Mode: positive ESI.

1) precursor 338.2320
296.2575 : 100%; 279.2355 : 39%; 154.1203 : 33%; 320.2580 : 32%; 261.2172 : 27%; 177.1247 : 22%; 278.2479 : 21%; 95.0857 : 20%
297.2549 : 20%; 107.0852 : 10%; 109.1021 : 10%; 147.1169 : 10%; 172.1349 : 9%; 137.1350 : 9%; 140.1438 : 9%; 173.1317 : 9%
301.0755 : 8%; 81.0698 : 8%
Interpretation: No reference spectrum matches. Formula: undetermined. Fragments with one fitting formula: 147.1169 C11H15+, 140.1438 C9H18N+, 109.1021 C8H13+, 107.0852 C8H11+, 95.0857 C7H11+, 81.0698 C6H9+. RT 6.3 min.

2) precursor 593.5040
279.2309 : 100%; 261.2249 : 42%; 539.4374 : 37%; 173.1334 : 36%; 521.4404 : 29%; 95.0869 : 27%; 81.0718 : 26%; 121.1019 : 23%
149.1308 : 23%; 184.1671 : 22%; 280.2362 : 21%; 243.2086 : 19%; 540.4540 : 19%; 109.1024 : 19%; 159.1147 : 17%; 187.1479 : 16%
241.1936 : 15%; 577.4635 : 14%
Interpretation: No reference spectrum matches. Formula: undetermined. Fragments with one fitting formula: 173.1334 C13H17+, 121.1019 C9H13+. RT 6.3 min.

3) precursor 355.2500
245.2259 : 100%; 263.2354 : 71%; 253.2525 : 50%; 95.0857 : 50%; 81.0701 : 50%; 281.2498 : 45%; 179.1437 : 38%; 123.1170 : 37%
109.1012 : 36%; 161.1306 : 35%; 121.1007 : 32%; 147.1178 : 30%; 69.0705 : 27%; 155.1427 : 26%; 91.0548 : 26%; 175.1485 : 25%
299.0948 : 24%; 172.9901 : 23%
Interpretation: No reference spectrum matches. Formula candidates: C21H31N4O+ (74% of fragment height). Neutral losses: C2H2O3 to 281.2498. Fragments with one fitting formula: 147.1178 C11H15+, 123.1170 C9H15+, 121.1007 C9H13+, 109.1012 C8H13+, 95.0857 C7H11+, 91.0548 C7H7+, 81.0701 C6H9+, 69.0705 C5H9+. RT 6.3 min.

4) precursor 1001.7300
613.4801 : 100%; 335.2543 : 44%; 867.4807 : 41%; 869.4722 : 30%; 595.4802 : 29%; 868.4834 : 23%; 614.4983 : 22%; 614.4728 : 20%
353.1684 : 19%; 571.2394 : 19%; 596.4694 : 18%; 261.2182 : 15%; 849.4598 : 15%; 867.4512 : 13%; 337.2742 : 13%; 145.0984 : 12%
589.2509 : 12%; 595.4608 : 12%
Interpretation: C60H97N4O8+; most likely C30H48N2O4 as [2M+H]+. No structure assigned. This ion alone may not settle the call. Confidence 0.72. RT 6.3 min.
Assigned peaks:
- 614.4983 = C35H68NO7+
- 614.4728 = C33H64N3O7+
- 613.4801 = C34H65N2O7+
- 596.4694 = C38H62NO4+
- 595.4802 = C33H63N4O5+
- 353.1684 = C12H25N4O8+
- 337.2742 = C21H37O3+
- 335.2543 = C16H35N2O5+
- 261.2182 = C13H29N2O3+
- 145.0984 = C6H13N2O2+

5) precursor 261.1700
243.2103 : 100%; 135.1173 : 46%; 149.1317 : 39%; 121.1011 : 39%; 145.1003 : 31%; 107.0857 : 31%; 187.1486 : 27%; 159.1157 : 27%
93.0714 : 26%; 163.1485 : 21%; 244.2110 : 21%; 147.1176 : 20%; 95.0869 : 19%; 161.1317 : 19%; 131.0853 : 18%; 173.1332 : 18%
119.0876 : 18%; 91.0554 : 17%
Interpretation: Best ion formula, uncertain: C13H25O5+. This spectrum alone may not be enough to confirm it. RT 6.3 min.

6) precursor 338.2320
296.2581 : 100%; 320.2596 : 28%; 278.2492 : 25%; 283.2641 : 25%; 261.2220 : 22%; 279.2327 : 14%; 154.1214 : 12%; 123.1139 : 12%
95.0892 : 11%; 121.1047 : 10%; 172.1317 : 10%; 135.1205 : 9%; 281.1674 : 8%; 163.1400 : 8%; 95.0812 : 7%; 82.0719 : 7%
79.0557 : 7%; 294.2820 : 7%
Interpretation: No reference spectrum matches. Formula: undetermined. RT 6.3 min.

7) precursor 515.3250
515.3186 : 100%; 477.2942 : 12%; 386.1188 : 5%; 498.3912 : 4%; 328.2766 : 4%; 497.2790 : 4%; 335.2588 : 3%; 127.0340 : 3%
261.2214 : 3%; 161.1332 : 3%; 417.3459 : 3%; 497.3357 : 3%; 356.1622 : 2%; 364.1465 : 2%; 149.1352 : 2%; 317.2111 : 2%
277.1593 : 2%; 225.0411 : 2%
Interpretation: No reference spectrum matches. Formula: undetermined. Fragments with one fitting formula: 161.1332 C12H17+. RT 6.3 min.

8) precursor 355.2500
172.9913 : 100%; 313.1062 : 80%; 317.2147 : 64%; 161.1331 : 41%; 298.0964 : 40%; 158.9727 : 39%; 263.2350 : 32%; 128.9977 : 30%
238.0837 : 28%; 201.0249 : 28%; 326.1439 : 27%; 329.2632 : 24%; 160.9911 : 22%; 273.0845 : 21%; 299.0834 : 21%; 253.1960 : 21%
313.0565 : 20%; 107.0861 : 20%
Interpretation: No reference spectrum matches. Formula: undetermined. Fragments with one fitting formula: 161.1331 C12H17+, 107.0861 C8H11+. RT 6.3 min.

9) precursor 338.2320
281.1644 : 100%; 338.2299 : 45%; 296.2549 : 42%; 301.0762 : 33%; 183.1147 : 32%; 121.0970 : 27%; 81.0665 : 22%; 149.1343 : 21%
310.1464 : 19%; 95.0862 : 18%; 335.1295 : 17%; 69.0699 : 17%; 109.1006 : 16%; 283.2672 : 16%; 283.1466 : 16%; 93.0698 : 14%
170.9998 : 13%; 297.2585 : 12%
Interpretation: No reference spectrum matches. Formula: undetermined. Fragments with one fitting formula: 121.0970 C4H13N2O2+, 95.0862 C7H11+, 93.0698 C7H9+, 69.0699 C5H9+. RT 6.3 min.

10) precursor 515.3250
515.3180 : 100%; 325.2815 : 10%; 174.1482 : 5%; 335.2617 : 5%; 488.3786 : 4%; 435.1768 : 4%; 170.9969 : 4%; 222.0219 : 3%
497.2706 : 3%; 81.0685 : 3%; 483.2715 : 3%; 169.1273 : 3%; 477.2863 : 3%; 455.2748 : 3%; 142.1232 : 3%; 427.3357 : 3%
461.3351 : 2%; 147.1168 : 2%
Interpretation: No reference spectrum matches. Formula: undetermined. Neutral losses: C6H12O6 to 335.2617. Fragments with one fitting formula: 147.1168 C11H15+, 142.1232 C8H16NO+. RT 6.3 min.

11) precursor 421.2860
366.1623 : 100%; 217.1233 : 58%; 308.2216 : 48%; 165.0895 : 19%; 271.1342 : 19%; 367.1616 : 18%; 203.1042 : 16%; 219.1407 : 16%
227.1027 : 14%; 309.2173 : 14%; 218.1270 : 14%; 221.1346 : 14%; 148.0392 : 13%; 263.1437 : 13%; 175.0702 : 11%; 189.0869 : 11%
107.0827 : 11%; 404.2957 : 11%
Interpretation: Best ion formula, uncertain: C27H37N2O2+. A better scan would help confirm this. RT 6.3 min.

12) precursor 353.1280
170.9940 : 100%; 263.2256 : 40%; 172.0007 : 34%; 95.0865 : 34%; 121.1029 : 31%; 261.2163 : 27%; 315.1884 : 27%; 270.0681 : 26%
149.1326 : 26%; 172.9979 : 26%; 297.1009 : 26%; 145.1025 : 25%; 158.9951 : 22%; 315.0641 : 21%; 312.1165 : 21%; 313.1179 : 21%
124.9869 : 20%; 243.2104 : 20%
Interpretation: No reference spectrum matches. Formula: undetermined. Fragments with one fitting formula: 149.1326 C11H17+, 95.0865 C7H11+. RT 6.3 min.

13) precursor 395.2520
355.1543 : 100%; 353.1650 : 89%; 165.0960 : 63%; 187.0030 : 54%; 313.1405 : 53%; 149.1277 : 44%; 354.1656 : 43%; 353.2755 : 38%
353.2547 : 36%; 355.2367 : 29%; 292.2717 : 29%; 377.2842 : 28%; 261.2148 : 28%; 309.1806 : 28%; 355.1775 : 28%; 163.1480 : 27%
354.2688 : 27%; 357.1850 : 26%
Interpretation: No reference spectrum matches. Formula: undetermined. Fragments with one fitting formula: 163.1480 C12H19+. RT 6.3 min.

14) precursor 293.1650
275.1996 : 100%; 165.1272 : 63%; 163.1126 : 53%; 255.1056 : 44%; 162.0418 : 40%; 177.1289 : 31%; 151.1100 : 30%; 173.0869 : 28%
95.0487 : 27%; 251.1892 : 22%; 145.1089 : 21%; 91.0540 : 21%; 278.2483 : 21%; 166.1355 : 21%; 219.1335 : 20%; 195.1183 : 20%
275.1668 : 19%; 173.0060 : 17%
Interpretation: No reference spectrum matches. Formula: undetermined. Fragments with one fitting formula: 163.1126 C11H15O+, 91.0540 C7H7+. RT 6.3 min.

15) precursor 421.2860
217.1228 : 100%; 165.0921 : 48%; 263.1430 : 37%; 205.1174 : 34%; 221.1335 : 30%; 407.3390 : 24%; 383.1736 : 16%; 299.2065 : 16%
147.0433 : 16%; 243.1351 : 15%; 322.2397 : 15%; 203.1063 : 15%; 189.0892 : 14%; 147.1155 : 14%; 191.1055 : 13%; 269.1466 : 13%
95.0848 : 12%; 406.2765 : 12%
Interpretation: C27H37N2O2+; most likely C27H36N2O2 as [M+H]+. No structure assigned. Confidence 0.74. RT 6.4 min.
Assigned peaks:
- 322.2397 = C22H30N2+•
- 263.1430 = C19H19O+
- 221.1335 = C17H17+
- 217.1228 = C14H17O2+
- 203.1063 = C13H15O2+
- 165.0921 = C10H13O2+
- 95.0848 = C7H11+

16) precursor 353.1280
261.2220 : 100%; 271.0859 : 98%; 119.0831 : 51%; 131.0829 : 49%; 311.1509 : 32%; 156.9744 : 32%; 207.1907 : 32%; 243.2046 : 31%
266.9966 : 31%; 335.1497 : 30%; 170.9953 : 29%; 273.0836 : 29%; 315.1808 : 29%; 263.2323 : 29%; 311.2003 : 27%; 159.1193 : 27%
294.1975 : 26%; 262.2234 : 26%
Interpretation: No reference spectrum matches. Formula: undetermined. RT 6.4 min.

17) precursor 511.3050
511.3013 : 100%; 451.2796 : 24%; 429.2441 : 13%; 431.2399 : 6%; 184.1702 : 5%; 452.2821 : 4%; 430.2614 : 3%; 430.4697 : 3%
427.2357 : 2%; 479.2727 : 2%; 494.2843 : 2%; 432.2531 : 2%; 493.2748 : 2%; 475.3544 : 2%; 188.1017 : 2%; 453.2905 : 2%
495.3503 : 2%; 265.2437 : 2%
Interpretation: Best ion formula, uncertain: C29H44NaO6+. A better scan would help confirm this. RT 6.4 min.

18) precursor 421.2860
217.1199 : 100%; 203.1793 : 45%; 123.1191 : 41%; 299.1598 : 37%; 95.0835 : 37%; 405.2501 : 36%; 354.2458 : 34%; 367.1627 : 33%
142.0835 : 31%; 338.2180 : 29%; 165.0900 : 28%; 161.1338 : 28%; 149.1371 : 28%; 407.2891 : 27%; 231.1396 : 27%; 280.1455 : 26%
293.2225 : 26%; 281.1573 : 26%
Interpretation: Best ion formula, uncertain: C27H37N2O2+. A better scan would help confirm this. RT 6.4 min.

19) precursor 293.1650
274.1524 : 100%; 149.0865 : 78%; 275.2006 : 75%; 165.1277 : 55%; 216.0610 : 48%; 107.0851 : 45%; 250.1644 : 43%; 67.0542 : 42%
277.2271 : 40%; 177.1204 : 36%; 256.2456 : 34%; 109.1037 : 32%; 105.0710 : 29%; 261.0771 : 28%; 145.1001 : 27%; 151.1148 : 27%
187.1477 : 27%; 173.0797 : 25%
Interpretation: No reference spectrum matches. Formula: undetermined. Fragments with one fitting formula: 165.1277 C11H17O+, 107.0851 C8H11+, 67.0542 C5H7+. RT 6.4 min.

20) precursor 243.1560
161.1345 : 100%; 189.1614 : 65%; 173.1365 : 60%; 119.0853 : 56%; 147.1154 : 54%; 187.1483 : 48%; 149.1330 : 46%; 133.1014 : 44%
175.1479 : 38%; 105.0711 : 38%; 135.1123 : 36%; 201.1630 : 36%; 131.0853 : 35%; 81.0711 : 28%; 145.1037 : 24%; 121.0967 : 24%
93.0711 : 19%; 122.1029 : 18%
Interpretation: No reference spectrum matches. Formula: undetermined. RT 6.4 min.

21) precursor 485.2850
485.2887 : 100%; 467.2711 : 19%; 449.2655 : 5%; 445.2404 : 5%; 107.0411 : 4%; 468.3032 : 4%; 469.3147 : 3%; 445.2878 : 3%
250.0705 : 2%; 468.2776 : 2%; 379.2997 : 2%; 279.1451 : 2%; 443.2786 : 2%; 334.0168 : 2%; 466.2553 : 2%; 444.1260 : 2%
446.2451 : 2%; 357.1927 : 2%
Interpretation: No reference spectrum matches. Formula: undetermined. RT 6.4 min.

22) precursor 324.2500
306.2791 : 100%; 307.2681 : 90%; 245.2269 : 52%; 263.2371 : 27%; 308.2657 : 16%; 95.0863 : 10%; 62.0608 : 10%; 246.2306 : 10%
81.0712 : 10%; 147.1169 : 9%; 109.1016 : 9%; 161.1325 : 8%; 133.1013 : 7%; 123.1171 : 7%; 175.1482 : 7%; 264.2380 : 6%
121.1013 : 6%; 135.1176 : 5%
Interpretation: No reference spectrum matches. Formula: undetermined. Fragments with one fitting formula: 123.1171 C9H15+, 121.1013 C9H13+, 109.1016 C8H13+, 95.0863 C7H11+, 62.0608 C2H8NO+. RT 6.4 min.

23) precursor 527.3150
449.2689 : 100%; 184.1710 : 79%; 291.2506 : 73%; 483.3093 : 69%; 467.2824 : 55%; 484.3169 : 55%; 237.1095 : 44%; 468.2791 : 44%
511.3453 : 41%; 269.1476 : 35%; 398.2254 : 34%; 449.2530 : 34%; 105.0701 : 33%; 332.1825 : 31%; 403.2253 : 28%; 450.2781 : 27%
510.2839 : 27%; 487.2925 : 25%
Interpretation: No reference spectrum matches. Formula: undetermined. Neutral losses: C6H6 to 449.2689. Fragments with one fitting formula: 105.0701 C8H9+. RT 6.4 min.

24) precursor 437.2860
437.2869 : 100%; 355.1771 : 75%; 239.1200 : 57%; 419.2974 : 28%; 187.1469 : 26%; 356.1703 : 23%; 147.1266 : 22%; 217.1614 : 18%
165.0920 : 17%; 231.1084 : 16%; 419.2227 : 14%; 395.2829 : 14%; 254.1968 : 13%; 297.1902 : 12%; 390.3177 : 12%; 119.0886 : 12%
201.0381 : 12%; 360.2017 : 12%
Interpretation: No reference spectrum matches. Formula: undetermined. Fragments with one fitting formula: 165.0920 C10H13O2+. RT 6.4 min.

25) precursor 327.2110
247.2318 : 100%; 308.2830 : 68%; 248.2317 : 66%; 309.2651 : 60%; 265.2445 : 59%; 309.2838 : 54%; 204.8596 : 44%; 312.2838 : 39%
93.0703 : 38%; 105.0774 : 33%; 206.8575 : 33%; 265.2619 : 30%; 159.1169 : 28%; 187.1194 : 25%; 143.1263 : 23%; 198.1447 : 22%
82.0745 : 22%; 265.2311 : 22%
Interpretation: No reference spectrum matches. Formula: undetermined. Fragments with one fitting formula: 93.0703 C7H9+. RT 6.4 min.

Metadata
Source: Lecanicillium psalliotae
Instrument: Xevo TQ MS
Medium: oats
Strain: H35
Title: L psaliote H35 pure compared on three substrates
